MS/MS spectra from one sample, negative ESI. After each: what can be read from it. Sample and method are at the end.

{"Title": "F1", "SelectedIonMz": 233.0557, "peaks": [[64.0193, 100, "C4H2N-"], [65.9993, 2]]}
Result: Ion formula probably C11H9N2O4-. Another ion of the same compound would help confirm this. It comes off at 0.5 min. Collision energy 30.

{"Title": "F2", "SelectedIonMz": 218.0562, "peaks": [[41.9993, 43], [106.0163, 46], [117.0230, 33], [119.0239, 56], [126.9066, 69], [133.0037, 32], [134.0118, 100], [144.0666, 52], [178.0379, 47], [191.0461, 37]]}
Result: Losses from the precursor: HCN to 191.0461. It comes off at 0.5 min. Collision energy 30.

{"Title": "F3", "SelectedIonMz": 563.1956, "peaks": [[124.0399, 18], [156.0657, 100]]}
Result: Candidate ion formulas, none certain: C18H36N4O14P-, score 0.14. It comes off at 0.5 min. Collision energy 30.

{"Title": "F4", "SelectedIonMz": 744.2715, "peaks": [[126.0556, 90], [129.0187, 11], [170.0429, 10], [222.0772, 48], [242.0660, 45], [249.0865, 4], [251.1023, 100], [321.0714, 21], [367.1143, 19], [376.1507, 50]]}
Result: Candidate ion formulas, none certain: C33H46NO18-, score 0.58. If right, neutral C33H47NO18, [M-H]-. Assuming C33H46NO18-: main product ions: 242.0660 C10H12NO6-, 222.0772 C11H12NO4-, 129.0187 C5H5O4-, 126.0556 C6H8NO2-. It comes off at 0.6 min. Collision energy 30.

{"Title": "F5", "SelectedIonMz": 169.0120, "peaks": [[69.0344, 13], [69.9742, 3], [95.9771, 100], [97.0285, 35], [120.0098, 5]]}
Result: The ion is C7H5O5-. This scan alone may not settle the call. Much of the strong signal is not assigned to this ion. It comes off at 0.5 min. Collision energy 30.

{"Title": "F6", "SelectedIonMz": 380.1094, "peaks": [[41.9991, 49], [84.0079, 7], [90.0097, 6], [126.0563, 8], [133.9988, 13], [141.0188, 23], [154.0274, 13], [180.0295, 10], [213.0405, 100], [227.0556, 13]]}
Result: Candidate ion formulas, none certain: C16H18N3O8-, score 0.47. Fragments with one fitting formula: 84.0079 C3H2NO2-. It comes off at 0.5 min. Collision energy 30.

{"Title": "F7", "SelectedIonMz": 822.5279, "peaks": [[303.2334, 4, "C20H31O2-"], [375.2278, 4], [822.5309, 100, "C45H77NO10P- (precursor)"]]}
Result: The ion is C45H77NO10P-. Class: Glycerophospholipids. It comes off at 0.6 min. Collision energy 30.

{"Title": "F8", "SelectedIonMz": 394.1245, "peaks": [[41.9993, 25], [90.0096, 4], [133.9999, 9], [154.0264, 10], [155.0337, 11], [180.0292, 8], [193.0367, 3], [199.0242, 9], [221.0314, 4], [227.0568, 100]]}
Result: Candidate ion formulas, none certain: C17H20N3O8-, score 0.58. If right, neutral C17H21N3O8, [M-H]-. Assuming C17H20N3O8-: assigned ions: 227.0568 C10H11O6-, 199.0242 C8H7O6-, 180.0292 C8H6NO4-, 155.0337 C7H7O4-, 154.0264 C5H4N3O3-, 90.0096 C4N3-, 41.9993 CNO-. It comes off at 0.5 min. Collision energy 30.

{"Title": "F9", "SelectedIonMz": 110.0246, "peaks": [[41.9991, 8, "CNO-"], [50.0037, 100, "C3N-"]]}
Result: Ion formula probably C5H4NO2-. This scan alone may not settle the call. It comes off at 0.5 min. Collision energy 30.

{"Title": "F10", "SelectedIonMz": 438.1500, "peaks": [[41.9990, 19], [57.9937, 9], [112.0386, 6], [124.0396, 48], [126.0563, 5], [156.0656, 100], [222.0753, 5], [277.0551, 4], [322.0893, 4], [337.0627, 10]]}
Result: Candidate ion formulas, none certain: C19H24N3O9-, score 0.32. It comes off at 0.5 min. Collision energy 30.

{"Title": "F11", "SelectedIonMz": 247.0719, "peaks": [[52.0194, 33, "C3H2N-"], [66.0009, 17], [78.0338, 21, "C5H4N-"], [80.0495, 6, "C5H6N-"], [96.9605, 12], [104.0520, 7, "C7H6N-"], [129.0436, 10], [130.0556, 6], [131.0603, 100, "C8H7N2-"], [203.0905, 6]]}
Result: C12H11N2O4-; most likely C12H12N2O4 as [M-H]-. No structure assigned. It comes off at 0.5 min. Collision energy 30.

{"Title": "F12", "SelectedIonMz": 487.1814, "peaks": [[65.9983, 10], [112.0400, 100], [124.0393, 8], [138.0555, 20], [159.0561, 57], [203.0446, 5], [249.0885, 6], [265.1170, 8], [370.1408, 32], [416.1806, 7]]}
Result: Candidate ion formulas, none certain: C23H27N4O8-, score 0.12. It comes off at 0.5 min. Collision energy 30.

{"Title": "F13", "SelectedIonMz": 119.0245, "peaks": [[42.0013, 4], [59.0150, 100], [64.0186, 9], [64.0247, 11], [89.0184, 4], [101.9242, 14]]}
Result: Ion formula probably C6H3N2O-. Another ion of the same compound would help confirm this. Much of the strong signal is not assigned to this ion. It comes off at 0.5 min. Collision energy 30.

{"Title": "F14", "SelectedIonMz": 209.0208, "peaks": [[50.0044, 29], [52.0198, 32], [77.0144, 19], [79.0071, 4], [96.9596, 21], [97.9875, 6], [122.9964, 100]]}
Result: Ion formula probably C7H10ClO5-. Another ion of the same compound would help confirm this. Much of the strong signal is not assigned to this ion. It comes off at 0.5 min. Collision energy 30.

{"Title": "F15", "SelectedIonMz": 323.0869, "peaks": [[64.0196, 3], [65.9992, 72, "C3NO-"], [80.0140, 4], [108.0093, 6], [112.0404, 100, "C5H6NO2-"], [120.0093, 52], [139.0393, 3], [154.0501, 2], [162.0548, 3], [166.0500, 5, "C8H8NO3-"]]}
Result: Ion formula probably C14H15N2O7-. It comes off at 0.5 min. Collision energy 30.

{"Title": "F16", "SelectedIonMz": 183.0421, "peaks": [[45.0359, 4], [68.9979, 100, "C3HO2-"], [109.0162, 3], [113.0236, 13, "C5H5O3-"]]}
Result: C7H7N2O4-; most likely C6H6N2O2 as [M+HCOO]-. No structure assigned. Another ion of the same compound would help confirm this. It comes off at 0.5 min. Collision energy 30.

{"Title": "F17", "SelectedIonMz": 408.1404, "peaks": [[41.9988, 2], [98.0246, 4, "C4H4NO2-"], [126.0562, 100, "C6H8NO2-"], [238.0711, 5, "C11H12NO5-"], [275.1018, 5, "C14H15N2O4-"]]}
Result: Ion formula probably C18H22N3O8-. It comes off at 0.6 min. Collision energy 30.

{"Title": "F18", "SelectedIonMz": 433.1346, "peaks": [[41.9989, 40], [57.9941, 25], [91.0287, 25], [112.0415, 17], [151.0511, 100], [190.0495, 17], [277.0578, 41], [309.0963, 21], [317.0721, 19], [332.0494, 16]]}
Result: Candidate ion formulas, none certain: C19H21N4O8-, score 0.19. Fragments with one fitting formula: 112.0415 C5H6NO2-. It comes off at 0.5 min. Collision energy 30.

{"Title": "F19", "SelectedIonMz": 177.0660, "peaks": [[52.0193, 100, "C3H2N-"], [103.0327, 5]]}
Result: Ion formula probably C9H9N2O2-. It comes off at 0.5 min. Collision energy 30.

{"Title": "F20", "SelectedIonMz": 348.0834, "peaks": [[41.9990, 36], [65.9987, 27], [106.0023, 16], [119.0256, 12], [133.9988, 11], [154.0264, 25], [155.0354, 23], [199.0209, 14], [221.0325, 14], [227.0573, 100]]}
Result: Candidate ion formulas, none certain: C15H14N3O7-, score 0.64. If right, neutral C15H15N3O7, [M-H]-. Assuming C15H14N3O7-: fragment formulas: 227.0573 C10H11O6-, 155.0354 C7H7O4-, 154.0264 C5H4N3O3-, 65.9987 C3NO-, 41.9990 CNO-. It comes off at 0.5 min. Collision energy 30.

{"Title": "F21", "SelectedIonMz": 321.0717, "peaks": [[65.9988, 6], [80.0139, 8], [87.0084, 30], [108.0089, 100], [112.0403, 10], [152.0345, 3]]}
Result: Candidate ion formulas, none certain: C14H13N2O7-, score 0.44. Fragments with one fitting formula: 87.0084 C3H3O3-. It comes off at 0.5 min. Collision energy 30.

{"Title": "F22", "SelectedIonMz": 406.1600, "peaks": [[124.0400, 76, "C6H6NO2-"], [156.0659, 100, "C7H10NO3-"]]}
Result: Ion formula probably C19H24N3O7-. It comes off at 0.5 min. Collision energy 30.

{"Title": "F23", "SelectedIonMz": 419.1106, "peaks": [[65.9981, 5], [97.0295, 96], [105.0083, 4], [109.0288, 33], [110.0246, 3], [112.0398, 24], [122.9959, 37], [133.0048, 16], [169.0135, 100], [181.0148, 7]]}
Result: Candidate ion formulas, none certain: C19H19N2O9-, score 0.11. It comes off at 0.5 min. Collision energy 30.

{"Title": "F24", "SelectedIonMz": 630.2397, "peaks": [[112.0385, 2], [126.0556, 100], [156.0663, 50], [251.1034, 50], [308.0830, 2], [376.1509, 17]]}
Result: Candidate ion formulas, none certain: C28H40NO15-, score 0.49. It comes off at 0.6 min. Collision energy 30.

{"Title": "F25", "SelectedIonMz": 283.1182, "peaks": [[65.0249, 8], [65.9995, 93, "C3NO-"], [66.0369, 14], [112.0392, 27, "C5H6NO2-"], [131.0599, 10, "C8H7N2-"], [138.0557, 100, "C7H8NO2-"], [156.0724, 6], [157.0768, 8, "C10H9N2-"], [169.0503, 17, "C9H5N4-"], [209.0947, 7]]}
Result: Ion formula probably C15H15N4O2-. It comes off at 0.4 min. Collision energy 30.

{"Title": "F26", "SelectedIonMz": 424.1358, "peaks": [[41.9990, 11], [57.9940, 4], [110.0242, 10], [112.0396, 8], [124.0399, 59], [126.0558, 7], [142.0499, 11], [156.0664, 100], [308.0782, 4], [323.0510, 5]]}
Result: Candidate ion formulas, none certain: C18H22N3O9-, score 0.44. It comes off at 0.6 min. Collision energy 30.

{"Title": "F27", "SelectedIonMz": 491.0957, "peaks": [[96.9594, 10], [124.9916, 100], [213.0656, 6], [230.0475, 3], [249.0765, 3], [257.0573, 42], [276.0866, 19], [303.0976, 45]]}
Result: Candidate ion formulas, none certain: C18H23N2O12S-, score 0.10. It comes off at 0.5 min. Collision energy 30.

{"Title": "F28", "SelectedIonMz": 177.0300, "peaks": [[41.9985, 50, "CNO-"], [52.0197, 40, "C3H2N-"], [64.0193, 36, "C4H2N-"], [78.0335, 17, "C5H4N-"], [89.0135, 24], [90.0210, 24], [91.0303, 12, "C5H3N2-"], [106.0149, 46], [119.0242, 100], [148.0249, 16]]}
Result: C8H5N2O3-; most likely C8H6N2O3 as [M-H]-. No structure assigned. It comes off at 0.5 min. Collision energy 30.

{"Title": "F29", "SelectedIonMz": 331.0593, "peaks": [[52.0198, 4], [80.9650, 100, "HO3S-"], [96.0086, 10, "C4H2NO2-"], [325.1835, 2]]}
Result: Ion formula probably C12H15N2O7S-. It comes off at 0.5 min. Collision energy 30.

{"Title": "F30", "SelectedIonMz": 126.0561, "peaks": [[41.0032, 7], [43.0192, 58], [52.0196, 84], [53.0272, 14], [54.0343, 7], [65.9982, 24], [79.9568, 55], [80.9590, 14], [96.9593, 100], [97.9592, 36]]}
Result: The ion is C6H8NO2-. Much of the strong signal is not assigned to this ion. It comes off at 0.6 min. Collision energy 30.

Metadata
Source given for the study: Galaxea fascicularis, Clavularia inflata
Mass spectrometer: ABI Sciex 6600 TripleTOF
Material: whole coral holobiont
Treatment: control (27 °C)
Time: 72 h
Method: HILIC, negative mode
Sample: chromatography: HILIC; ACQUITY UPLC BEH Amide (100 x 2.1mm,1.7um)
Study: Lineage-Specific Thermal Tolerance Mechanisms in Stony and Soft Corals: Insights from Photophysiology and Metabolomics
Repository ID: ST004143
